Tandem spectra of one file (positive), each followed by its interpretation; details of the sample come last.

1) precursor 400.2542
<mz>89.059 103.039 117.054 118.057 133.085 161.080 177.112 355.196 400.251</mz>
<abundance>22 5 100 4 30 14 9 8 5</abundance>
<label>"C4H9O2+" "C4H7O3+" "C5H9O3+" "" "C6H13O3+" "C7H13O4+" "C8H17O4+" "C15H31O9+ (C2H7N lost)" "precursor"</label>
Interpretation: C17H38NO9+; most likely C17H34O9 as [M+NH4]+. No structure assigned. It comes off at 3.7 min.
Structure candidates for C17H34O9 [M+NH4]+, most likely first: CCOCCOCCOCCOCCOCCOCCOCC(=O)OC, p=50%; CCOC(=O)CCOCCOCCOCCOCCOCCOCCO, p=14%; none of these, p=36%

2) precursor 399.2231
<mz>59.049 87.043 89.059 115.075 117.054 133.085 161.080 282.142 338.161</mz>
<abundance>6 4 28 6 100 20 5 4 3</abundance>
<label>"C3H7O+" "C4H7O2+" "C4H9O2+" "C6H11O2+" "C5H9O3+" "C6H13O3+" "C7H13O4+" "" ""</label>
Interpretation: [M+H]+ of C17H34O10; best candidate, uncertain: COC(=O)COCCOCCOCCOCCOCCOCCOCCO. It comes off at 3.9 min.
Structure candidates for C17H34O10 [M+H]+, most likely first: COC(=O)COCCOCCOCCOCCOCCOCCOCCO, p=59%; O=C(O)CCOCCOCCOCCOCCOCCOCCOCCO, p=5%; none of these, p=36%

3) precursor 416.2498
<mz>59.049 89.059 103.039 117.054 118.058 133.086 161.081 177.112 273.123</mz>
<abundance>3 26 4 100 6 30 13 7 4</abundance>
<label>"" "C4H9O2+" "" "C5H9O3+" "" "C6H13O3+" "C7H13O4+" "C8H17O4+" ""</label>
Interpretation: [M+NH4]+ of C17H34O10, probably COC(=O)COCCOCCOCCOCCOCCOCCOCCO. It comes off at 3.9 min.
Structure candidates for C17H34O10 [M+NH4]+, most likely first: COC(=O)COCCOCCOCCOCCOCCOCCOCCO, p=70%; O=C(O)CCOCCOCCOCCOCCOCCOCCOCCO, p=4%; none of these, p=26%

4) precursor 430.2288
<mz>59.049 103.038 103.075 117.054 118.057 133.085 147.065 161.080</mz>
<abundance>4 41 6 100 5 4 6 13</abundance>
<label>"" "C4H7O3+" "C5H11O2+" "C5H9O3+" "" "" "C6H11O4+" "C7H13O4+"</label>
Interpretation: [M+NH4]+ of C17H32O11, probably COC(=O)COCCOCCOCCOCCOCCOCCOCC(=O)O. It comes off at 4.0 min.
Structure candidates for C17H32O11 [M+NH4]+, most likely first: COC(=O)COCCOCCOCCOCCOCCOCCOCC(=O)O, p=74%; none of these, p=26%

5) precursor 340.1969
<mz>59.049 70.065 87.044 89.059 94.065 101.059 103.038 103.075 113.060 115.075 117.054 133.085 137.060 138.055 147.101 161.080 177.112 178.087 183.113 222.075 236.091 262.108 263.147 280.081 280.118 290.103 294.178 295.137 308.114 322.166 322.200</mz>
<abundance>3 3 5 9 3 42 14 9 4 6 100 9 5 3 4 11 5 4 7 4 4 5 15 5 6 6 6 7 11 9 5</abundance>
<label>"" "" "C4H7O2+" "C4H9O2+" "" "C5H9O2+" "C4H7O3+" "C5H11O2+" "C6H9O2+" "C6H11O2+" "C5H9O3+" "C6H13O3+" "C8H9O2+" "" "C7H15O3+" "C7H13O4+" "C8H17O4+" "" "" "" "" "" "C12H23O6+ (C2H7NO2 lost)" "" "" "" "" "C12H23O8+ (C2H7N lost)" "" "" ""</label>
Interpretation: C14H30NO8+; most likely C14H26O8 as [M+NH4]+. No structure assigned. It comes off at 4.0 min.
Structure candidates for C14H26O8 [M+NH4]+, most likely first: CCOC(=O)CCOCCOCCOCCOCCC(=O)O, p=19%; CCOC(=O)CCOCCOCCOCCOCC(=O)OC, p=13%; none of these, p=68%

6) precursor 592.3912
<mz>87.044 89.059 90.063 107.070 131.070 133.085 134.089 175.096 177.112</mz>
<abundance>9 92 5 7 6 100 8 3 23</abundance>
<label>"C4H7O2+" "C4H9O2+" "" "C4H11O3+" "C6H11O3+" "C6H13O3+" "" "" "C8H17O4+"</label>
Interpretation: C26H58NO13+; most likely C26H54O13 as [M+NH4]+. No structure assigned. It comes off at 4.0 min.
Structure candidates for C26H54O13 [M+NH4]+, most likely first: CCOCCOCCOCCOCCOCCOCCOCCOCCOCCOCCOCCOCCO, p=43%; OCCOCCOCCOCCOCCOCCCCOCCOCCOCCOCCOCCOCCO, p=5%; none of these, p=52%

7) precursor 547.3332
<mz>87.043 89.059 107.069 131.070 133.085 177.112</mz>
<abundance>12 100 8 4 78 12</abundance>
<label>"C4H7O2+" "C4H9O2+" "C4H11O3+" "" "C6H13O3+" "C8H17O4+"</label>
Interpretation: [M+H]+ of C24H50O13, probably dodecaethylene glycol, OCCOCCOCCOCCOCCOCCOCCOCCOCCOCCOCCOCCO. It comes off at 4.0 min.
Structure candidates for C24H50O13 [M+H]+, most likely first: dodecaethylene glycol, OCCOCCOCCOCCOCCOCCOCCOCCOCCOCCOCCOCCO, p=83%; none of these, p=17%

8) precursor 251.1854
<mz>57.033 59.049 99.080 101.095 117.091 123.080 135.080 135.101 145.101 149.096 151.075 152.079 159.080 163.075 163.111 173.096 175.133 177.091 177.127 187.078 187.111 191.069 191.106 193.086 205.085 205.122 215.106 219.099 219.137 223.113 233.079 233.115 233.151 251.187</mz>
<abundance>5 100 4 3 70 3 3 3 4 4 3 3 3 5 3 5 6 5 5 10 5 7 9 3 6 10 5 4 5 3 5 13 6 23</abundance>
<label>"C3H5O+" "C3H7O+" "" "" "C6H13O2+" "" "" "" "" "C10H13O+" "" "" "" "" "" "" "C9H19O3+ (C3H8O2 lost)" "" "" "" "" "" "" "" "" "" "" "" "" "" "" "" "" "precursor"</label>
Interpretation: [M+H]+ of C12H26O5; a weak lead is Tetrapropylene glycol, CC(O)COC(C)COC(C)COC(C)CO or something close to it. Class: Organooxygen compounds. It comes off at 4.1 min.
Structure candidates for C12H26O5 [M+H]+, most likely first: Tetrapropylene glycol, CC(O)COC(C)COC(C)COC(C)CO, p=26%; CC(O)COCC(C)OC(C)COCC(C)O, p=11%; none of these, p=63%

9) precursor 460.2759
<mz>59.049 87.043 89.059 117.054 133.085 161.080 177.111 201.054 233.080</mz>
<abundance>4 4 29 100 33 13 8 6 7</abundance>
<label>"" "C4H7O2+" "C4H9O2+" "C5H9O3+" "C6H13O3+" "C7H13O4+" "C8H17O4+" "C12H9O3+" "C13H13O4+"</label>
Interpretation: [M+NH4]+ of C19H38O11, probably COC(=O)COCCOCCOCCOCCOCCOCCOCCOCCO. Class: Carboxylic acids and derivatives. It comes off at 4.1 min.
Structure candidates for C19H38O11 [M+NH4]+, most likely first: COC(=O)COCCOCCOCCOCCOCCOCCOCCOCCO, p=73%; O=C(O)CCOCCOCCOCCOCCOCCOCCOCCOCCO, p=5%; none of these, p=22%

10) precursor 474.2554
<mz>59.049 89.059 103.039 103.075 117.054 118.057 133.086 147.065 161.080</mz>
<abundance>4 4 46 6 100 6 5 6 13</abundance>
<label>"" "" "C4H7O3+" "C5H11O2+" "C5H9O3+" "" "C6H13O3+" "C6H11O4+" "C7H13O4+"</label>
Interpretation: [M+NH4]+ of C19H36O12, probably COC(=O)COCCOCCOCCOCCOCCOCCOCCOCC(=O)O. Class: Carboxylic acids and derivatives. It comes off at 4.2 min.
Structure candidates for C19H36O12 [M+NH4]+, most likely first: COC(=O)COCCOCCOCCOCCOCCOCCOCCOCC(=O)O, p=72%; none of these, p=28%

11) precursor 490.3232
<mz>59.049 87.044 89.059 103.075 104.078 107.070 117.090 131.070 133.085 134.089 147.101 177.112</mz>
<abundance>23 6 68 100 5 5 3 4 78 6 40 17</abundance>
<label>"C3H7O+" "C4H7O2+" "C4H9O2+" "C5H11O2+" "" "C4H11O3+" "" "" "C6H13O3+" "" "C7H15O3+" "C8H17O4+"</label>
Interpretation: [M+NH4]+ of C21H44O11, probably COCCOCCOCCOCCOCCOCCOCCOCCOCCOCCO. It comes off at 4.2 min.
Structure candidates for C21H44O11 [M+NH4]+, most likely first: COCCOCCOCCOCCOCCOCCOCCOCCOCCOCCO, p=74%; none of these, p=26%

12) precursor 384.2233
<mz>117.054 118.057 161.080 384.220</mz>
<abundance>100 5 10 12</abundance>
<label>"C5H9O3+" "" "C7H13O4+" "precursor"</label>
Interpretation: [M+NH4]+ of C16H30O9; best candidate, uncertain: CCOC(=O)CCOCCOCCOCCOCCOCC(=O)OC. Class: Carboxylic acids and derivatives. It comes off at 4.3 min.
Structure candidates for C16H30O9 [M+NH4]+, most likely first: CCOC(=O)CCOCCOCCOCCOCCOCC(=O)OC, p=66%; none of these, p=34%

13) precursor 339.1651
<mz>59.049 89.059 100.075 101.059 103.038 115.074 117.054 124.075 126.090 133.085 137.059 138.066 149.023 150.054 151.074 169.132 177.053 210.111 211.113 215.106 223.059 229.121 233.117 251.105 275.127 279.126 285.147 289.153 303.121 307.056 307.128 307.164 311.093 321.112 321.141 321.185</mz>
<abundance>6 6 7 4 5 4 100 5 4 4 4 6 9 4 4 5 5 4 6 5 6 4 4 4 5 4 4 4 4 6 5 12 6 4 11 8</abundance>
<label>"C3H7O+" "C4H9O2+" "" "C5H9O2+" "C4H7O3+" "" "C5H9O3+" "" "" "C6H13O3+" "" "" "C8H5O3+" "" "" "" "C10H9O3+" "" "" "" "C11H11O5+" "" "" "" "" "" "" "" "" "" "" "" "" "" "" ""</label>
Interpretation: Tentative composition C14H27O9+. It comes off at 4.3 min.
Structure candidates for C14H26O9 [M+H]+, most likely first: COC(=O)COCCOCCOCCOCCOCC(=O)OC, p=22%; O=C(O)CCOCCOCCOCCOCCOCCC(=O)O, p=9%; none of these, p=69%

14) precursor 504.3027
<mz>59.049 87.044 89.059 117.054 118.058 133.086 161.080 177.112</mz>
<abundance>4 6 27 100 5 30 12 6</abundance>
<label>"" "C4H7O2+" "C4H9O2+" "C5H9O3+" "" "C6H13O3+" "C7H13O4+" "C8H17O4+"</label>
Interpretation: [M+NH4]+ of C21H42O12, probably COC(=O)COCCOCCOCCOCCOCCOCCOCCOCCOCCO. It comes off at 4.3 min.
Structure candidates for C21H42O12 [M+NH4]+, most likely first: COC(=O)COCCOCCOCCOCCOCCOCCOCCOCCOCCO, p=79%; none of these, p=21%

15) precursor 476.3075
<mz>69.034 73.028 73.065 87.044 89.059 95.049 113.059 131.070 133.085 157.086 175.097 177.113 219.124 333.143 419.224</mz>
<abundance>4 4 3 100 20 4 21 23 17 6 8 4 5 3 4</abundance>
<label>"C4H5O+" "" "" "C4H7O2+" "C4H9O2+" "C6H7O+" "C6H9O2+" "C6H11O3+" "C6H13O3+" "C8H13O3+" "C8H15O4+" "" "" "" ""</label>
Interpretation: [M+NH4]+ of C20H42O11, probably decaethylene glycol, OCCOCCOCCOCCOCCOCCOCCOCCOCCOCCO. It comes off at 4.3 min.
Structure candidates for C20H42O11 [M+NH4]+, most likely first: decaethylene glycol, OCCOCCOCCOCCOCCOCCOCCOCCOCCOCCO, p=72%; COC(COCCOCCOCCOCCOCCOCCOCCOCCO)OC, p=3%; none of these, p=25%

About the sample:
Source given for the study: environmental samples
MS platform: LTQ Orbitrap Elite
Material: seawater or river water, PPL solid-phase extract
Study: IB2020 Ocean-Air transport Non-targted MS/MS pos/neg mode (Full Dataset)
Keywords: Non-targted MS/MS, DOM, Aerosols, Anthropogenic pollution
